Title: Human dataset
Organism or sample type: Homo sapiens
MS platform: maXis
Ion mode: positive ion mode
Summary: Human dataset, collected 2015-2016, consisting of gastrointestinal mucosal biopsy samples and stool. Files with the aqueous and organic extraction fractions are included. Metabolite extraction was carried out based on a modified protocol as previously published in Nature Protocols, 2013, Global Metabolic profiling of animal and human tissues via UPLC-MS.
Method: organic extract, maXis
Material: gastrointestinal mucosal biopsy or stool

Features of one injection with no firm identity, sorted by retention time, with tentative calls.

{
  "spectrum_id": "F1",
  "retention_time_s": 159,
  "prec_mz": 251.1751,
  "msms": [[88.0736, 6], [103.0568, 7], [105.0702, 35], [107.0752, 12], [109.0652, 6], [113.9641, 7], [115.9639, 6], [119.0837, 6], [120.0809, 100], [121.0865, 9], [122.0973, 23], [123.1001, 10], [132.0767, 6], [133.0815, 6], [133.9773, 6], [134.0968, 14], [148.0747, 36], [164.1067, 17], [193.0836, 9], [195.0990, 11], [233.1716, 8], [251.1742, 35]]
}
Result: Ion C14H23N2O2+, likely [M+H]+ of C14H22N2O2; structure open. (p = 0.79).
Ranked candidates for C14H22N2O2 [M+H]+: Lidocaine-N-Oxide, CC[N+]([O-])(CC)CC(=O)Nc1c(C)cccc1C (47%); CC[N+]([O-])(CC)CC(=O)Nc1cccc(C)c1C (in silico) (3%); something else (50%)
Fragment ions: 105.0702 = C8H9+; 109.0652 = C7H9O+; 119.0837 = C9H11+; 120.0809 = C8H10N+; 122.0973 = C8H12N+; 134.0968 = C9H12N+; 148.0747 = C9H10NO+; 164.1067 = C10H14NO+ loss of C4H9NO; 251.1742 = C14H23N2O2+ (precursor)

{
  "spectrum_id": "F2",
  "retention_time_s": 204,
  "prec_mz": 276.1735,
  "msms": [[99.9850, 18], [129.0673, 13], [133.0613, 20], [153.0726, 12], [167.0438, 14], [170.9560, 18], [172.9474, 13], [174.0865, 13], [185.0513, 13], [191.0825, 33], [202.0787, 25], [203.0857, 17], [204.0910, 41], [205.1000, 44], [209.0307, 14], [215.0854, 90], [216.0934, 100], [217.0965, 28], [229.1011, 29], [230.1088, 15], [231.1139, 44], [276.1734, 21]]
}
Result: Ion formula C20H22N+; adduct and structure open. Some main peaks are unassigned, so the spectrum may be mixed.

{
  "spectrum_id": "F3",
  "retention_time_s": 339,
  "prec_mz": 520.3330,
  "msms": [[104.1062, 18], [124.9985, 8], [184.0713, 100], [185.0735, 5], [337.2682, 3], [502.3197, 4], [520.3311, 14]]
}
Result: Ion C26H51NO7P+, likely [M+H]+ of C26H50NO7P; structure open. Class: Glycerophospholipids. (p = 0.98).
Fragment ions: 104.1062 = C5H14NO+; 124.9985 = C2H6O4P+
